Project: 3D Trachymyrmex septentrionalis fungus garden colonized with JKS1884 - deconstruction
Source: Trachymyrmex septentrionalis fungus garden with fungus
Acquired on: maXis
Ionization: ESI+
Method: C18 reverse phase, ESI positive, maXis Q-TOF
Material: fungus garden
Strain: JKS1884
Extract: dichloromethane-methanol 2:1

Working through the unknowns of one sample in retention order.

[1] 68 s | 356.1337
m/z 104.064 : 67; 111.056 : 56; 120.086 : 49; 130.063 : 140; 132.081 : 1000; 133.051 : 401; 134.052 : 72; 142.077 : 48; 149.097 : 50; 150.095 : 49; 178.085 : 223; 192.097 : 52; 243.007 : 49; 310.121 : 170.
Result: Fragments with one fitting formula: 132.081 C9H10N+, 111.056 C5H7N2O+. No confident formula. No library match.

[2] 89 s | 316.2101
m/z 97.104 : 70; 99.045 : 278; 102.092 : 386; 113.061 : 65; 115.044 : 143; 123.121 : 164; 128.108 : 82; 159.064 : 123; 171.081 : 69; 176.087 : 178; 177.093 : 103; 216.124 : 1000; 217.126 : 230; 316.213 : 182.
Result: Tentative composition C16H30NO5+.
Ranked candidates for C16H29NO5 [M+H]+: COC(=O)CCC(=O)OCCN1C(C)(C)CC(O)CC1(C)C: 38%; C=C(CC(=O)OC)OOCCN1C(C)(C)CC(O)CC1(C)C: 8%; other: 54%

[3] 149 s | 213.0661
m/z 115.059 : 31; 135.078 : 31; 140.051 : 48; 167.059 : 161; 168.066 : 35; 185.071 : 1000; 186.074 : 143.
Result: Tentative composition C12H9N2O2+. This spectrum alone may not be enough to confirm it.
Ranked candidates for C12H8N2O2 [M+H]+: 9H-pyrido[3,4-b]indole-3-carboxylic acid, O=C(O)c1cc2c(cn1)[nH]c1ccccc12: 17%; 1,6-Phenazinediol, O=c1cccc2[nH]c3c(O)cccc3nc1-2: 3%; other: 80%

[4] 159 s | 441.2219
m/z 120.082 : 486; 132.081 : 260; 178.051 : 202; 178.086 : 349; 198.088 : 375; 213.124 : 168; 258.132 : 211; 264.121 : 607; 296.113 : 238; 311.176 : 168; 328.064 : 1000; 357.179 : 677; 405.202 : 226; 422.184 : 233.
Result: Neutral losses: 2 H2O to 405.202. Fragments with one fitting formula: 132.081 C9H10N+, 120.082 C8H10N+. Commonly read as 120.082 (phenylalanine immonium), though other structures fit. No confident formula. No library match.

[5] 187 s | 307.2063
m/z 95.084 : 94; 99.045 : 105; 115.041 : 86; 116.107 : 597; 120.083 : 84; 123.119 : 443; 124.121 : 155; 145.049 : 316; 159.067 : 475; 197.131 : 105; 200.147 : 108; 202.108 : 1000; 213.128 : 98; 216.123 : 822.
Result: Fragments with one fitting formula: 99.045 C5H7O2+. No confident formula. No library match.

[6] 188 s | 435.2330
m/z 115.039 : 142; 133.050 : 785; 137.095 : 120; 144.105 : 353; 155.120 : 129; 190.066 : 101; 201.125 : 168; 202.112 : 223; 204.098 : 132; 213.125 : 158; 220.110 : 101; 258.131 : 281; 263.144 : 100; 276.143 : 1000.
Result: Fragments with one fitting formula: 115.039 C5H7O3+. No confident formula. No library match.

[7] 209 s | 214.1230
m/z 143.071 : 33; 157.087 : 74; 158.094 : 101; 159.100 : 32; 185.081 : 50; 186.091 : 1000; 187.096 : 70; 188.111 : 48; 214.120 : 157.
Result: Tentative formulas, best first: C14H16NO+, score 0.34. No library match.

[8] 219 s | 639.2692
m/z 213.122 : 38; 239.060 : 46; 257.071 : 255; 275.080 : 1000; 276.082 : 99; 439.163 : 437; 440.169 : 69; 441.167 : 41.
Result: Tentative formulas, best first: C35H38F3N2O6+, score 0.88; C37H39N2O8+, score 0.11. If right, neutral C35H37F3N2O6, [M+H]+. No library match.

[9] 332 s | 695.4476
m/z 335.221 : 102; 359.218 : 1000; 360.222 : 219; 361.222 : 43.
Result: Composition C40H64NaO8+; not identified further. Another ion of the same compound would help confirm this.

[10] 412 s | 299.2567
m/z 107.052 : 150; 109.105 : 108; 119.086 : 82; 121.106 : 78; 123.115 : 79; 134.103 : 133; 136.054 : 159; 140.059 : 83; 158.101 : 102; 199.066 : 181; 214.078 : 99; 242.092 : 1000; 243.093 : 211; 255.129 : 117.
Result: No confident formula. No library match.

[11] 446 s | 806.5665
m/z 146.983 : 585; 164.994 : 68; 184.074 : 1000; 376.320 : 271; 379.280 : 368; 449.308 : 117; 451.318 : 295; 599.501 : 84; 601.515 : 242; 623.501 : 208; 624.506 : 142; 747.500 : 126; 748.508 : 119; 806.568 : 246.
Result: Neutral losses: C3H9N to 747.500. Likely the lipid PC 38:6 (C46H80NO8P, [M+H]+).

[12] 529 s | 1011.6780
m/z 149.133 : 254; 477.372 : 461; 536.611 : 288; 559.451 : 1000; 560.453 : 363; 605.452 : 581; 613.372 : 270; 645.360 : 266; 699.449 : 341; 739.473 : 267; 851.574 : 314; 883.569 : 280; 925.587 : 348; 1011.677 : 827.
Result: Fragments with one fitting formula: 149.133 C11H17+. No confident formula. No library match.

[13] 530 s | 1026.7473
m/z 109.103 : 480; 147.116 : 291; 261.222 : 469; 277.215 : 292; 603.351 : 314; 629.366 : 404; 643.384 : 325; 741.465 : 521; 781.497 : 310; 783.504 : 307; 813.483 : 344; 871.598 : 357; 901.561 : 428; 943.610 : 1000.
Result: No confident formula. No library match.

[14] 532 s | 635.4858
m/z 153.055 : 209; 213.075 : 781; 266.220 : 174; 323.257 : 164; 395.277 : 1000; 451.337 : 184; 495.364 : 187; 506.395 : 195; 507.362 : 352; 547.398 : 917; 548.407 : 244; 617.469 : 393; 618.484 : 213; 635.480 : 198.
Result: No confident formula. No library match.

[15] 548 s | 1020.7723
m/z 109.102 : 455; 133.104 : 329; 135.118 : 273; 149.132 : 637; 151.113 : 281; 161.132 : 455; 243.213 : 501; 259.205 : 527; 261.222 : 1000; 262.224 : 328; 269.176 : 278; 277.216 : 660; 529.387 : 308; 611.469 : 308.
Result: Fragments with one fitting formula: 161.132 C12H17+, 151.113 C10H15O+, 149.132 C11H17+, 135.118 C10H15+, 109.102 C8H13+. No confident formula. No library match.
